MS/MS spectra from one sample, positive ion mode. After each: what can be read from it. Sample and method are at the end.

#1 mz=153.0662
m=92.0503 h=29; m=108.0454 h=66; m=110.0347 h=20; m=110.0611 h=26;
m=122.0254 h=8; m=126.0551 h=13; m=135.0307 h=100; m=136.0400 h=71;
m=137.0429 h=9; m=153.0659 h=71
Composition C7H9N2O2+; not identified further. Class: Pyridines and derivatives. This scan alone may not settle the call. Observed at 0.5 min.
Assigned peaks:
- 92.0503: C6H6N+
- 108.0454: C6H6NO+
- 110.0611: C6H8NO+
- 126.0551: C6H8NO2+
- 136.0400: C7H6NO2+

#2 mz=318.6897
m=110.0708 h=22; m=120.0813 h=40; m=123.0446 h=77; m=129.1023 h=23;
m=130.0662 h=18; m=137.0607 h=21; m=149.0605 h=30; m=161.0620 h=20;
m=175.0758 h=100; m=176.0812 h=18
Not annotated. Observed at 3.0 min.

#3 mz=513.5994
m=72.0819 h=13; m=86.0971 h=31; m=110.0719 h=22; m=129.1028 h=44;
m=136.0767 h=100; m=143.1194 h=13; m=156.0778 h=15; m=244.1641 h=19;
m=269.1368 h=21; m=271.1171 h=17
Fragments with one fitting formula: 143.1194 C7H15N2O+, 136.0767 C8H10NO+, 86.0971 C5H12N+, 72.0819 C4H10N+. Observed at 3.2 min.

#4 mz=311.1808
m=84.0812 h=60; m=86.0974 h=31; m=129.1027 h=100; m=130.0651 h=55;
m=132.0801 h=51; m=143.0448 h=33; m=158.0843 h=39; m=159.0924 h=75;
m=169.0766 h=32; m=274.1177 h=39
Fragments with one fitting formula: 86.0974 C5H12N+, 84.0812 C5H10N+. Observed at 3.2 min.

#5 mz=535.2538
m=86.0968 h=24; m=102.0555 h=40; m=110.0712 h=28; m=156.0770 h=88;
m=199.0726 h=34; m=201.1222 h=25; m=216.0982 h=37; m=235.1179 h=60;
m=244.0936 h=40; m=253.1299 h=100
Fragments with one fitting formula: 156.0770 C6H10N3O2+, 110.0712 C5H8N3+, 102.0555 C4H8NO2+, 86.0968 C5H12N+. Observed at 3.4 min.

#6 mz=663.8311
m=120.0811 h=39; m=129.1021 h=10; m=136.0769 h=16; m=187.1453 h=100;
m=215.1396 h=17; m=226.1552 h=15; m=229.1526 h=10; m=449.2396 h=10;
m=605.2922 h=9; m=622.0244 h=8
Fragments with one fitting formula: 136.0769 C8H10NO+, 120.0811 C8H10N+. Observed at 3.7 min.

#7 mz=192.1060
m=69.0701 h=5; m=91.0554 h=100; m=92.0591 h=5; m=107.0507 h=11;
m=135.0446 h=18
Fragments with one fitting formula: 69.0701 C5H9+. Ranked ion formulas (unconfirmed): C8H18NO2S+ 0.48. Observed at 2.5 min.

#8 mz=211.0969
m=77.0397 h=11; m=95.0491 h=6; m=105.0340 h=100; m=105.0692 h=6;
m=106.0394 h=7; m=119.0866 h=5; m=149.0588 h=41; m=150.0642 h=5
[M+H]+ of C11H14O4, probably 2-(2-Hydroxyethoxy)ethyl benzoate, O=C(OCCOCCO)c1ccccc1. Class: Benzene and substituted derivatives. Observed at 3.9 min.
Assigned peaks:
- 77.0397: C6H5+ phenyl
- 95.0491: C6H7O+
- 105.0340: C7H5O+ benzoyl
- 119.0866: C9H11+
Possible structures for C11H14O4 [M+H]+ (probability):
- 2-(2-Hydroxyethoxy)ethyl benzoate, O=C(OCCOCCO)c1ccccc1 (74%)
- none of these (26%)

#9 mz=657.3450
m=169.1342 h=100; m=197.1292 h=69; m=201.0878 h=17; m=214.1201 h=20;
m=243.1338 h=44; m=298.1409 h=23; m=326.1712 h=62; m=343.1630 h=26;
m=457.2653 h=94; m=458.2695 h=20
Unassigned. Observed at 3.3 min.

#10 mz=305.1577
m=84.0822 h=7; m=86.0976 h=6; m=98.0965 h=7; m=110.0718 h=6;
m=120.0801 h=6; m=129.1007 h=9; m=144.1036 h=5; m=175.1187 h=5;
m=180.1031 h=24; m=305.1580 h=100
Fragments with one fitting formula: 110.0718 C5H8N3+, 98.0965 C6H12N+, 86.0976 C5H12N+. Observed at 2.6 min.

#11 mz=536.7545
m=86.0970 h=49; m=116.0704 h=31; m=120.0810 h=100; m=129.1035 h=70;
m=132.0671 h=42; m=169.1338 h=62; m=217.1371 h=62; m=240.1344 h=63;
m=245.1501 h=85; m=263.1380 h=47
Fragments with one fitting formula: 132.0671 C5H10NO3+, 129.1035 C6H13N2O+, 120.0810 C8H10N+, 116.0704 C5H10NO2+, 86.0970 C5H12N+. Observed at 3.7 min.

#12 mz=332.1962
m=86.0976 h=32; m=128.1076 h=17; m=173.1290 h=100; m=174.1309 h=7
Fragments with one fitting formula: 86.0976 C5H12N+. Ranked ion formulas (unconfirmed): C18H26N3O3+ 0.10. Observed at 3.1 min.

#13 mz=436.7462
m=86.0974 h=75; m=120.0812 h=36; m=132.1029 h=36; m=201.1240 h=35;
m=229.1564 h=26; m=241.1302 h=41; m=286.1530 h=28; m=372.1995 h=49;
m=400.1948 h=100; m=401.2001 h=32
Fragments with one fitting formula: 132.1029 C6H14NO2+, 120.0812 C8H10N+, 86.0974 C5H12N+. Observed at 3.6 min.

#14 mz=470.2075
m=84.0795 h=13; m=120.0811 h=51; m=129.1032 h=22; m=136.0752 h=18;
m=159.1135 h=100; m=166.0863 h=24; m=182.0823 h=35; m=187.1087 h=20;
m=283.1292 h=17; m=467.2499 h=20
Fragments with one fitting formula: 129.1032 C6H13N2O+, 120.0811 C8H10N+. Observed at 2.5 min.

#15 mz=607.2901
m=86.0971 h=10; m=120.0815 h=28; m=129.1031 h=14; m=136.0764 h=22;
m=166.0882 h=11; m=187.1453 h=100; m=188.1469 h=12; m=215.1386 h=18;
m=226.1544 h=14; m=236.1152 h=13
Fragments with one fitting formula: 129.1031 C6H13N2O+, 120.0815 C8H10N+, 86.0971 C5H12N+. Observed at 3.3 min.

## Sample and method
Organism: Mus musculus
MS platform: maXis
Preparation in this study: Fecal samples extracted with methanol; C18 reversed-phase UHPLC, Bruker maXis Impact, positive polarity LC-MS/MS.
Extract: methanol
Material: feces
Method: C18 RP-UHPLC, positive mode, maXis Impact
Study: SEED Mouse Fecal
Keywords: mouse, fecal, SEED
